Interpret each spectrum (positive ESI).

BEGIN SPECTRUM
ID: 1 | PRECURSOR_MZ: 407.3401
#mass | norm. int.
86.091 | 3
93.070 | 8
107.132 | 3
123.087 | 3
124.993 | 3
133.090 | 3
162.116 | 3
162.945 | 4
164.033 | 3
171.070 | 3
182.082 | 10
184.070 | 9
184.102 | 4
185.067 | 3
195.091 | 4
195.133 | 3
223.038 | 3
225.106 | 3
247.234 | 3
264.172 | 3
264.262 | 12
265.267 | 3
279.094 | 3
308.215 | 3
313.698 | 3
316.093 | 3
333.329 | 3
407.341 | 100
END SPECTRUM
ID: Small ions: 93.070 C7H9+. RT 8.6 min.

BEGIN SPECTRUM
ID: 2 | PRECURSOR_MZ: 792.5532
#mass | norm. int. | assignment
86.093 | 7 | 
129.067 | 6 | 
143.085 | 7 | C11H11+
149.092 | 8 | 
149.128 | 6 | 
157.824 | 5 | 
164.003 | 8 | 
184.071 | 100 | 
185.074 | 22 | 
186.075 | 20 | 
204.084 | 7 | C8H14NO5+
211.150 | 7 | 
341.300 | 7 | 
385.328 | 5 | C23H45O4+
407.330 | 6 | 
464.224 | 5 | 
605.544 | 6 | 
606.550 | 10 | 
629.466 | 6 | C39H66O4P+
633.506 | 7 | 
649.516 | 8 | 
651.257 | 6 | 
651.532 | 28 | C43H71O4+
652.529 | 11 | 
653.541 | 12 | 
788.607 | 13 | 
789.618 | 13 | 
790.550 | 8 | 
END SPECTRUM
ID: Ion formula probably C45H79NO8P+. RT 9.2 min.

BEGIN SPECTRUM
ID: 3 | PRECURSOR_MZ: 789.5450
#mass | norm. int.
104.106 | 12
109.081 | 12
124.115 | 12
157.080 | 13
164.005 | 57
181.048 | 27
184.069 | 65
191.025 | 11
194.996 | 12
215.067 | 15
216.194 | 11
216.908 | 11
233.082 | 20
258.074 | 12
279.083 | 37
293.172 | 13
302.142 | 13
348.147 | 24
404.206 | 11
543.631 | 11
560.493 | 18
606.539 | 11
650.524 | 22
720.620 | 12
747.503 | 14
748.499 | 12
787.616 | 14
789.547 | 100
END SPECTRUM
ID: Ion formula probably C46H78O8P+. This ion alone may not settle the call. RT 12.9 min.

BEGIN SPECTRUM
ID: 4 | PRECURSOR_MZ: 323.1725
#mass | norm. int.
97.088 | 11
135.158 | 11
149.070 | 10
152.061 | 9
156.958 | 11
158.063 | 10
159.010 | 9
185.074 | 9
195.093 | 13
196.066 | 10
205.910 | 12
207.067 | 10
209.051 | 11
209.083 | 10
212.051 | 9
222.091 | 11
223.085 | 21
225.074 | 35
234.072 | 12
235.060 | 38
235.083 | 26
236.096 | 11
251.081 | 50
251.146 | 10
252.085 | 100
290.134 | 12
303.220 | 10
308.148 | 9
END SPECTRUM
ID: Ion formula probably C20H23N2O2+. This scan alone may not settle the call. Much of the strong signal is not assigned to this ion. RT 8.2 min.

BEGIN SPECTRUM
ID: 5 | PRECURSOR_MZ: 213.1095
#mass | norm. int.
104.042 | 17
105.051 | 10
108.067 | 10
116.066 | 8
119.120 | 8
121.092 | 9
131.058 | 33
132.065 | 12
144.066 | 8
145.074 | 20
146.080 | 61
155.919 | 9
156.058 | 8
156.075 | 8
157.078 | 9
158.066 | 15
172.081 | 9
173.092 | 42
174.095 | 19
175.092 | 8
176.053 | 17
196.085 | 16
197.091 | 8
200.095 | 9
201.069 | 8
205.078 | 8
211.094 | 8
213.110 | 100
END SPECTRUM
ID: Small ions: 146.080 C6H12NO3+. RT 13.2 min.

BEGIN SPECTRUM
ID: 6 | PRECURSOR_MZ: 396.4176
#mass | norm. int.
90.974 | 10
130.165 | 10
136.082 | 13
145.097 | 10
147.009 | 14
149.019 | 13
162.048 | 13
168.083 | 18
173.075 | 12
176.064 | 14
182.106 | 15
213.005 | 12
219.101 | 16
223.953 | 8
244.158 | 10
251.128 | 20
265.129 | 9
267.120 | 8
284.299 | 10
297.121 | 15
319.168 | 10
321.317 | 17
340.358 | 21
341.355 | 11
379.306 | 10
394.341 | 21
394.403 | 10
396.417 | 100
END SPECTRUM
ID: Ion formula probably C26H54NO+. This scan alone may not settle the call. Much of the strong signal is not assigned to this ion. RT 12.2 min.

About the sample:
Species named by the depositors: Homo sapiens
Acquired on: maXis
Preparation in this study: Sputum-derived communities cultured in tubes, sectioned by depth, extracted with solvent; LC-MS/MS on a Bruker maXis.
Treatment: untreated
Material: sputum culture section
Study: 3D WinCF Tubes
Tags: cystic fibrosis
